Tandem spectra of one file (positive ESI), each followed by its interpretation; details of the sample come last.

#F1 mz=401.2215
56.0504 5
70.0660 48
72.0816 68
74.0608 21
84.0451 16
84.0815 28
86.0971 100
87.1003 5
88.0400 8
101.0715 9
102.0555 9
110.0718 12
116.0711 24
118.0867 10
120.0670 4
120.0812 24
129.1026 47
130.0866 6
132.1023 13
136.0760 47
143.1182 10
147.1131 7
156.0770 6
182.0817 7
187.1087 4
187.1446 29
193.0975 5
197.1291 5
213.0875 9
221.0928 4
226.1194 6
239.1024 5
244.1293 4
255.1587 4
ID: Formula candidates: C18H33N4O4S+ 0.09. Small ions: 116.0711 C5H10NO2+, 86.0971 C5H12N+, 84.0815 C5H10N+, 72.0816 C4H10N+, 70.0660 C4H8N+. It comes off at 492 s.

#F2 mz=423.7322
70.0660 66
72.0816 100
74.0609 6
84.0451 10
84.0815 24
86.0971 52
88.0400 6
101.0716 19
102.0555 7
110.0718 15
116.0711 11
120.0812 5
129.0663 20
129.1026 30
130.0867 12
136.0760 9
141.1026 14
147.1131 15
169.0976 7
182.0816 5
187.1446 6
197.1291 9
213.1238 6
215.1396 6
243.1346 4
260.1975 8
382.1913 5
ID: Small ions: 129.0663 C5H9N2O2+, 86.0971 C5H12N+, 84.0815 C5H10N+, 72.0816 C4H10N+, 70.0660 C4H8N+. It comes off at 492 s.

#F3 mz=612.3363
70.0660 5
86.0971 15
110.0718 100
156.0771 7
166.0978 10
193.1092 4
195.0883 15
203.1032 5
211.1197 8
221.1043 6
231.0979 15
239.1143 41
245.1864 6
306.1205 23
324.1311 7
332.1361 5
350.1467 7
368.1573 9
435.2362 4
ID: Fragments: 231.0979 C9H15N2O5+, 195.0883 C8H11N4O2+, 110.0718 C5H8N3+, 86.0971 C5H12N+. Tentatively CCC(C)C(NC(=O)C(NC(=O)C(Cc1cnc[nH]1)NC(=O)C(CCC(=O)O)NC(=O)C(N)CC(C)C)C(C)O)C(=O)O or a related isomer (C27H45N7O9, [M+H]+). (p = 0.52). It comes off at 493 s.

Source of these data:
Species: Mus musculus
Acquired on: Q-Exactive
Study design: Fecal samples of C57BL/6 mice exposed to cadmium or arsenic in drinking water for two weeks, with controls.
Strain: C57BL/6
Time: 2 weeks exposure
Medium: drinking water
Method: nanoLC Q-Exactive positive DDA
Material: feces
Dataset: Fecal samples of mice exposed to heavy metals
